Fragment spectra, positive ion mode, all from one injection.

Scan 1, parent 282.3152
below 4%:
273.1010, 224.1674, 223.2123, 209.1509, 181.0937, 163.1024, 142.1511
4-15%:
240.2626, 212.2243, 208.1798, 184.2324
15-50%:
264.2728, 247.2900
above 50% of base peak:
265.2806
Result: Best ion formula, uncertain: C19H40N+. Possibly formed in the source. Some main peaks are unassigned, so the spectrum may be mixed. Retention time: 49.4 min.

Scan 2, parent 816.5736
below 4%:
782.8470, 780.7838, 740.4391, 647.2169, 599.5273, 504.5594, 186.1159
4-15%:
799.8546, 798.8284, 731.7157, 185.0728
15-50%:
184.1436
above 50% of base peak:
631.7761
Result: Best ion formula, uncertain: C44H83NO10P+. This ion alone may not settle the call. Some main peaks are unassigned, so the spectrum may be mixed. Retention time: 49.6 min.

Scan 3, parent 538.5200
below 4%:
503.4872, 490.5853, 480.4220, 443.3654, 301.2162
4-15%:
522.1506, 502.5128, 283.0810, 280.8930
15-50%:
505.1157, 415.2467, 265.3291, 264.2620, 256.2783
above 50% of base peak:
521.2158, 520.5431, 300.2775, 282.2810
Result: Best ion formula, uncertain: C34H68NO3+. Retention time: 49.4 min.

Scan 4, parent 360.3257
below 4%:
325.2566, 191.2451
4-15%:
342.3176, 240.2593
above 50% of base peak:
343.3229 [C24H41N+•]
Result: Best ion formula, uncertain: C24H42NO+. (p = 0.79). Retention time: 49.5 min.
Structure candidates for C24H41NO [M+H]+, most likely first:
1-pyridin-2-ylnonadec-10-en-2-ol, CCCCCCCCC=CCCCCCCCC(O)Cc1ccccn1 0.13
something else 0.87

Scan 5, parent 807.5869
4-15%:
564.5687 [C37H74NO2+], 563.6508 [C40H83+]
15-50%:
761.7241, 748.7015, 693.5956, 676.7147, 675.8060, 649.6360, 647.6770, 620.6189, 619.5305 [C39H71O5+ (loss of C3H13N2O5P)], 495.4628, 459.4774, 184.0826 [C5H14NO6+]
above 50% of base peak:
789.6250, 677.6738, 648.5842, 469.3022
Result: Best ion formula, uncertain: C42H84N2O10P+. This ion alone may not settle the call. (p = 0.62). Retention time: 49.4 min.

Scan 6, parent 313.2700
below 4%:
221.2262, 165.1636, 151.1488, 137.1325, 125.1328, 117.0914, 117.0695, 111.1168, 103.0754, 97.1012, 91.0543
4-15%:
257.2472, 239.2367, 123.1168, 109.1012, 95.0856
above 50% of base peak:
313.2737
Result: Fragments with one fitting formula: 111.1168 C8H15+, 109.1012 C8H13+, 97.1012 C7H13+, 95.0856 C7H11+, 91.0543 C7H7+. No confident formula. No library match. Retention time: 49.4 min.

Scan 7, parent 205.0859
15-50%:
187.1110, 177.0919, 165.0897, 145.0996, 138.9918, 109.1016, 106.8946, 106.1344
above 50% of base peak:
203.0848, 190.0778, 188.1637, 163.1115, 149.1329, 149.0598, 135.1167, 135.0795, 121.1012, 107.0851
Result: Best ion formula, uncertain: C12H13O3+. A better scan would help confirm this. Retention time: 49.0 min.

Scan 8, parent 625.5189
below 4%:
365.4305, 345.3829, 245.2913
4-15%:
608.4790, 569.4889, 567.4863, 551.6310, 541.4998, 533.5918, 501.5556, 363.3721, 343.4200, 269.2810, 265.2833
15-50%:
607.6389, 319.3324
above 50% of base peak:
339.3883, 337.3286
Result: Composition C41H69O4+; not identified further. A better scan would help confirm this. Some main peaks are unassigned, so the spectrum may be mixed. Retention time: 49.4 min.

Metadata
Species: Homo sapiens
Acquired on: LTQ Orbitrap Velos
Preparation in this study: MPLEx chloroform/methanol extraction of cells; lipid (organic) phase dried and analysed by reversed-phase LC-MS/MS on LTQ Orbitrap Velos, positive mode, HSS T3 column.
Sample metadata: method: lipidomics, positive mode, LC-MS/MS, LTQ Orbitrap Velos; material: primary human airway epithelial cells; treatment: icMERS-CoV infection; time: 12 h; extract: MPLEx chloroform/methanol, lipid phase
Title: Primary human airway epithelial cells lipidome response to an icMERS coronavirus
